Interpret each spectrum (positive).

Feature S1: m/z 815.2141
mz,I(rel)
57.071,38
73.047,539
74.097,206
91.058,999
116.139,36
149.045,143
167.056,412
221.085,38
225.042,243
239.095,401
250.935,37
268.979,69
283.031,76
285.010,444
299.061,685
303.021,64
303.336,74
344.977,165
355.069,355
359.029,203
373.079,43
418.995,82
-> Reads as siloxane background ion. Confidence 0.95. Retention time: 873 s.

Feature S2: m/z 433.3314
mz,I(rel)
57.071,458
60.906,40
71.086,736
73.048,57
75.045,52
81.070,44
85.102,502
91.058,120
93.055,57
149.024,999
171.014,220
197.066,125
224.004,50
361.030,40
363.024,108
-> Ion C27H45O4+, likely [M+H]+ of C27H44O4; structure open. Likely class: Benzene and substituted derivatives. Confidence 0.89. Retention time: 874 s.
Peaks:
m/z 57.071 C4H9+
m/z 71.086 C5H11+
m/z 75.045 C3H7O2+
m/z 81.070 C6H9+
m/z 85.102 C6H13+
m/z 93.055 C3H9O3+
m/z 149.024 C8H5O3+
Structure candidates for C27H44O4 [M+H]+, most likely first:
CC(C)CCCCCCCOC(=O)c1ccccc1C(=O)OCCCCCCC(C)C (0.14)
2-O-decyl 1-O-nonyl benzene-1,2-dicarboxylate, CCCCCCCCCCOC(=O)c1ccccc1C(=O)OCCCCCCCCC (0.09)
something else (0.77)

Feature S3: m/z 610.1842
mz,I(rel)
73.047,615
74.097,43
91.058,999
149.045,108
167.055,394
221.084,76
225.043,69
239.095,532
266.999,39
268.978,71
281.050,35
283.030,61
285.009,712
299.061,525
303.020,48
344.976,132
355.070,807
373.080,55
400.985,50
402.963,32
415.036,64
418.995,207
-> Reads as siloxane background ion. Confidence 0.95. Retention time: 876 s.

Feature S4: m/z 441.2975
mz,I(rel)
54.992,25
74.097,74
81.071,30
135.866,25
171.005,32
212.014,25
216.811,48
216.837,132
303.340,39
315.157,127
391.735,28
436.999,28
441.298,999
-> The ion is C26H42NaO4+. This ion alone may not settle the call. Retention time: 881 s.

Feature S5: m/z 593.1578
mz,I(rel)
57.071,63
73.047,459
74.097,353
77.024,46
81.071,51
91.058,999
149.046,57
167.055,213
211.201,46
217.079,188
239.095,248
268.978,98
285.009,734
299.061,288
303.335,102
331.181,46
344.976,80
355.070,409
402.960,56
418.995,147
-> Reads as siloxane background ion. Confidence 0.95. Retention time: 899 s.

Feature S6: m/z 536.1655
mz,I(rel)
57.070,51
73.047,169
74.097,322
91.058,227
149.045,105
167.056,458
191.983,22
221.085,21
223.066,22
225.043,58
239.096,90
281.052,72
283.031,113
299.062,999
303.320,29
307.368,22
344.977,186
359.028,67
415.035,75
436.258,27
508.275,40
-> Reads as siloxane background ion. Confidence 0.95. Retention time: 899 s.

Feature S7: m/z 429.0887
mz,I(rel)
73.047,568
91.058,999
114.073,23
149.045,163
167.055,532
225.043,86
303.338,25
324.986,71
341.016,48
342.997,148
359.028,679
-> Reads as siloxane background ion. Confidence 0.95. Retention time: 901 s.

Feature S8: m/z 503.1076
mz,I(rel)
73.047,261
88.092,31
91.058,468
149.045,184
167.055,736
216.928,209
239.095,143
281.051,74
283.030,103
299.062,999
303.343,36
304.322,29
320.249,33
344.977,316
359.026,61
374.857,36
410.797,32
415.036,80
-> Reads as siloxane background ion. Confidence 0.95. Retention time: 902 s.

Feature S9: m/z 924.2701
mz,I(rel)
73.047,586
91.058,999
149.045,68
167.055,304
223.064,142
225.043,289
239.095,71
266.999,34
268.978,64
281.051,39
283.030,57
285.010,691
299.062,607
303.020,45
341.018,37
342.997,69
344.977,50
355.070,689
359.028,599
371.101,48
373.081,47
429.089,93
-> Reads as siloxane background ion. Confidence 0.95. Retention time: 903 s.

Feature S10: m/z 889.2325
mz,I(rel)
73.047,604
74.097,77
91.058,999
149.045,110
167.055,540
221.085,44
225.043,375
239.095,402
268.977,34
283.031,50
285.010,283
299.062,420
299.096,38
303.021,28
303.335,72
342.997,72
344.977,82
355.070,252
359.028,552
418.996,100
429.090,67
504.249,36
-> Reads as siloxane background ion. Confidence 0.95. Retention time: 905 s.

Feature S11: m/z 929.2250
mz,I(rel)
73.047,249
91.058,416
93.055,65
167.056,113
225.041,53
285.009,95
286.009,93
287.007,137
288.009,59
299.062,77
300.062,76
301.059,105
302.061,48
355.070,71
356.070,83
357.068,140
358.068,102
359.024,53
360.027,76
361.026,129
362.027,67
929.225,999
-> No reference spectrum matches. Formula: undetermined. Low-mass fragments fit 93.055 C3H9O3+. Retention time: 908 s.

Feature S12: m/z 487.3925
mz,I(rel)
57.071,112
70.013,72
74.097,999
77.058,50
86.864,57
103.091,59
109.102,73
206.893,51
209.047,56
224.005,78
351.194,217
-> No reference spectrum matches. Formula: undetermined. Low-mass fragments fit 109.102 C8H13+, 74.097 C4H12N+, 57.071 C4H9+. Retention time: 910 s.

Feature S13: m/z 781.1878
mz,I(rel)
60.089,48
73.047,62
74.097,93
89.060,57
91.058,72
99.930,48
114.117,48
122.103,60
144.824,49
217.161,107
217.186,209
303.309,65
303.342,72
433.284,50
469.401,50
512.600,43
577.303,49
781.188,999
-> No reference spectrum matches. Formula: undetermined. Low-mass fragments fit 89.060 C4H9O2+, 74.097 C4H12N+. Retention time: 915 s.

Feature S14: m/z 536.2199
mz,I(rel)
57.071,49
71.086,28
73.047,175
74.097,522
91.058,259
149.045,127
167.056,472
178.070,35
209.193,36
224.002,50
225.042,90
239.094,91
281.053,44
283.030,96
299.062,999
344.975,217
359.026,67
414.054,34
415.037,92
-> Reads as siloxane background ion. Confidence 0.95. Retention time: 915 s.

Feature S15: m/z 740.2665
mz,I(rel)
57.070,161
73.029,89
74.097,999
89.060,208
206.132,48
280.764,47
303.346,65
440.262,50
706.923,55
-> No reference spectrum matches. Candidate ion formulas, none certain: C23H50NO25+, score 0.13. Low-mass fragments fit 89.060 C4H9O2+, 74.097 C4H12N+, 73.029 C3H5O2+, 57.070 C4H9+. Retention time: 924 s.

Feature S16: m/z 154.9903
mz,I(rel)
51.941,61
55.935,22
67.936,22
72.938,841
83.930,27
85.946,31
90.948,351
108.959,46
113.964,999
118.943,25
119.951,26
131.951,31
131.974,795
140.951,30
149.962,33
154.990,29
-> Reads as inorganic or metal-containing ion. Confidence 0.80. Retention time: 924 s.

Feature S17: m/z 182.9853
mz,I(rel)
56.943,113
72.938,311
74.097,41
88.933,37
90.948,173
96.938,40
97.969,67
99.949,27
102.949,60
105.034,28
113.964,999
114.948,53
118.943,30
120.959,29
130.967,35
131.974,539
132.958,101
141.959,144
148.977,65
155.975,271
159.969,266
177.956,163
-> Reads as inorganic or metal-containing ion. Confidence 0.80. Retention time: 927 s.

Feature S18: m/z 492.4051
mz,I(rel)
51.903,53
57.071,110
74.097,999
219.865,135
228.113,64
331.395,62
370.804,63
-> Ion formula probably C30H54NO4+. Confidence 0.74. Retention time: 927 s.
Peaks:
m/z 57.071 C4H9+

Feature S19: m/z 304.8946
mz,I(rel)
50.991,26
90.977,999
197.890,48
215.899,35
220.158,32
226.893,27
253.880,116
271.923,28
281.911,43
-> Reads as inorganic or metal-containing ion. Confidence 0.80. Retention time: 929 s.

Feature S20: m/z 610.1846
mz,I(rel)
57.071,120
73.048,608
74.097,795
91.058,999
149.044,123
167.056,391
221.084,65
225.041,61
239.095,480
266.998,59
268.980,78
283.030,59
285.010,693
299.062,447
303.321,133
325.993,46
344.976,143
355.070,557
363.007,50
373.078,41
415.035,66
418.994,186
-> Reads as siloxane background ion. Confidence 0.95. Retention time: 946 s.

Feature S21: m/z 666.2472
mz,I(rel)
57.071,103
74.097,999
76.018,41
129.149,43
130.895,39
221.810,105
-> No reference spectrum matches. Candidate ion formulas, none certain: C24H44NO20+, score 0.34. Low-mass fragments fit 74.097 C4H12N+, 57.071 C4H9+. Retention time: 948 s.

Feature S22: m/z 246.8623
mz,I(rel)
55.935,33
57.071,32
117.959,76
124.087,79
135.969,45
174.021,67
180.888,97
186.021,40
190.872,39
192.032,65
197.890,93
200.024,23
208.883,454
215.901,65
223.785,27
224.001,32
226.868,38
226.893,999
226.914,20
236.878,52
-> Reads as inorganic or metal-containing ion. Confidence 0.80. Retention time: 952 s.

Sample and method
Mass spectrometer: Q Exactive HF
This injection: run type: blank; method: C18 reverse phase, positive ESI, Q Exactive HF
Data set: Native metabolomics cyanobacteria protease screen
Tags: Native metabolomics, Cyanobacteria, Protease, Inhibitor
